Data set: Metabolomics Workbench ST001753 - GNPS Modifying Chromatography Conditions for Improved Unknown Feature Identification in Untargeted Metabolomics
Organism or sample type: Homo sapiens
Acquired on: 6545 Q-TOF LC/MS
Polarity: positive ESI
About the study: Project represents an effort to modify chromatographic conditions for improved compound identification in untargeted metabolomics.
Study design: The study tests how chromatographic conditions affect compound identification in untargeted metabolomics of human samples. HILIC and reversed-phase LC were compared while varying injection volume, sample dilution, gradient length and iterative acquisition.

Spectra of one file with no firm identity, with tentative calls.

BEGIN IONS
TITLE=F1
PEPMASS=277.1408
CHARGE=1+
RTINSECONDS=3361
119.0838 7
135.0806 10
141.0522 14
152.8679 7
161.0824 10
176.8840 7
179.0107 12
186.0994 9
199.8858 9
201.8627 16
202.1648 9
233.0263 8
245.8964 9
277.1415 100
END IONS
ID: Ion formula C14H22NaO4+; adduct and structure open. This ion alone may not settle the call.

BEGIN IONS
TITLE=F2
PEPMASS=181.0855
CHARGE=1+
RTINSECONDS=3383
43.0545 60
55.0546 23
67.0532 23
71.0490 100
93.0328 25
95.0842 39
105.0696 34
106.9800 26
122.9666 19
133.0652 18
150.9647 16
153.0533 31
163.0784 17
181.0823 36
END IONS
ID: Ion C10H13O3+, likely [M+H]+ of C10H12O3; structure open. Confidence 0.89.
Peak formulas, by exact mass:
  153.0533 = C8H9O3+
  133.0652 = C9H9O+
  105.0696 = C8H9+
  93.0328 = C6H5O+
  71.0490 = C4H7O+
  67.0532 = C5H7+
  55.0546 = C4H7+
  43.0545 = C3H7+

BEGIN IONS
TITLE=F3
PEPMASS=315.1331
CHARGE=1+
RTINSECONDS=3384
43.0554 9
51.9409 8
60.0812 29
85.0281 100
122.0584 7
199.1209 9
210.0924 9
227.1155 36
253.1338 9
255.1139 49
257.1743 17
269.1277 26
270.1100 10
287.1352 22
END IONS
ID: Ion C17H19N2O4+, likely [M+H]+ of C17H18N2O4; structure open. Confidence 0.81.
Ranked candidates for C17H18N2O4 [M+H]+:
  C=CC1=C(C)C(=O)NC1=Cc1[nH]c(C=O)c(CCC(=O)O)c1C (0.08)
  C=CC1=C(C)C(=Cc2[nH]c(C=O)c(CCC(=O)O)c2C)NC1=O (0.04)
  other (0.88)
Peak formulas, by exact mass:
  270.1100 = C16H16NO3+
  269.1277 = C16H17N2O2+
  253.1338 = C16H17N2O+
  85.0281 = C4H5O2+
  60.0812 = C3H10N+
